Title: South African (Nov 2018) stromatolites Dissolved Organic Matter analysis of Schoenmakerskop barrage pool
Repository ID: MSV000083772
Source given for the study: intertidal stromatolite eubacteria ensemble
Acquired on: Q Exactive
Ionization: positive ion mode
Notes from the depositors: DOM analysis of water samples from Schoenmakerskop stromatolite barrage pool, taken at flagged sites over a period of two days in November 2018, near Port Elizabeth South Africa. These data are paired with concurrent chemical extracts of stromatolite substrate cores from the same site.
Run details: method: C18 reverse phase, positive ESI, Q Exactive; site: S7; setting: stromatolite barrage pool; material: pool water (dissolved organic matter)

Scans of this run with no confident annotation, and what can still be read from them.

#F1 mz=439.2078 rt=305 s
95.0493 33 C6H7O+
107.0856 35 C8H11+
109.0647 51 C7H9O+
119.0858 35 C9H11+
123.0802 35
135.0805 42
137.0597 32 C8H9O2+
151.0754 32 C9H11O2+
161.0957 37 C11H13O+
187.1118 31 C13H15O+
227.1067 34 C15H15O2+
329.1395 35
343.1245 59
357.1331 41 C20H21O6+ (CH10N2O2 lost)
375.1474 100
403.1317 41
407.1808 91 C20H27N2O7+ (CH4O lost)
421.1432 60
-> Ion formula probably C21H31N2O8+. This ion alone may not settle the call. Confidence 0.70.

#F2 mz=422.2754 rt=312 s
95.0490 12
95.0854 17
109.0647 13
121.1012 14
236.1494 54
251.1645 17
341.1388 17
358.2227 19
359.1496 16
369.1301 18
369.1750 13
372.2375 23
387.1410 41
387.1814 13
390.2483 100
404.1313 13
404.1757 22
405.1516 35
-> Mass differences fit CH4O to 390.2483. By mass alone: 109.0647 C7H9O+, 95.0854 C7H11+, 95.0490 C6H7O+. Formula: undetermined. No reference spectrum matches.

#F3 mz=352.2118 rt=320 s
93.0698 17 C7H9+
106.0499 23 C3H8NO3+
121.0649 28 C8H9O+
135.0804 23
145.1011 20
152.0703 20 C8H10NO2+
163.1118 71 C11H15O+ (C8H15NO4 lost)
229.1585 24 C16H21O+ (C3H9NO4 lost)
247.1694 100 C16H23O2+ (C3H7NO3 lost)
289.1433 24 C17H21O4+ (C2H9NO lost)
290.1166 19
317.1386 43
320.1147 17
334.1316 17
334.1687 30
334.2035 32
335.1492 35
352.2160 29 precursor
-> Likely formula C19H29NO5 ([M+H]+, ion C19H30NO5+). Confidence 0.82.

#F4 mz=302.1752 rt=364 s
107.0491 8 C7H7O+ (C11H17NO2 lost)
135.0804 100
267.1375 10 C18H19O2+ (H2O + NH3 lost)
270.1322 4
302.1751 66 precursor
-> Likely formula C18H20O3 ([M+NH4]+, ion C18H24NO3+). Likely class: Benzene and substituted derivatives. Confidence 0.86.

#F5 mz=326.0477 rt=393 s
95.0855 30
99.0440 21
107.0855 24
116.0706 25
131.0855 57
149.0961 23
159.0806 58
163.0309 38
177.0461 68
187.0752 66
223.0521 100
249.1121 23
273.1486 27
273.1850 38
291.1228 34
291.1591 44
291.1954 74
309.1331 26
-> By mass alone: 116.0706 C5H10NO2+, 107.0855 C8H11+, 99.0440 C5H7O2+, 95.0855 C7H11+. Formula: undetermined. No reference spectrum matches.

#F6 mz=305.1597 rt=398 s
83.0493 60 C5H7O+
93.0700 38 C7H9+
99.0440 39 C5H7O2+
101.0598 79 C5H9O2+
107.0856 43 C8H11+ (C6H14O7 lost)
109.0649 52 C7H9O+ (C7H16O6 lost)
109.1012 38 C8H13+ (C6H12O7 lost)
119.0855 39 C9H11+ (C5H14O7 lost)
135.0804 40
145.1013 38
159.1169 39 C12H15+ (C2H10O7 lost)
231.1006 41
245.1152 39
245.1531 42
259.1334 43
269.1534 38
287.1312 54
287.1646 100
-> Likely formula C14H24O7 ([M+H]+, ion C14H25O7+). A better scan would help confirm this. Confidence 0.91.

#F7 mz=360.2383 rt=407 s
81.0701 40 C6H9+
86.0965 100 C5H12N+
93.0698 30 C7H9+
95.0491 33 C6H7O+
95.0855 35 C7H11+
107.0855 39 C8H11+
109.0648 34 C7H9O+
109.1012 38 C8H13+
121.1010 29
123.0806 29
132.1018 30 C6H14NO2+
147.1167 33 C11H15+
282.1721 29
296.2224 61 C17H30NO3+ (CH2O2 + H2O lost)
307.1910 27 C18H27O4+ (2 H2O + NH3 lost)
342.1400 25
342.1714 29
343.1536 59
-> Ion formula probably C18H34NO6+. Confidence 0.81.

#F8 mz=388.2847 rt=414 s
81.0700 9 C6H9+
95.0490 10 C6H7O+
95.0855 11 C7H11+
99.0440 10 C5H7O2+
107.0856 11 C8H11+
109.1012 16 C8H13+
119.0855 10 C9H11+
121.1012 12
123.0806 10
133.1011 13
135.1167 11 C10H15+
149.0961 10 C10H13O+
217.1590 15 C15H21O+ (C9H17NO2 lost)
302.2114 29 C19H28NO2+ (C5H10O lost)
320.2219 72 C19H30NO3+ (C5H8 lost)
321.1710 9
342.2087 10
388.2863 100 precursor
-> Ion formula probably C24H38NO3+. The call may need more than this one scan. Confidence 0.66.
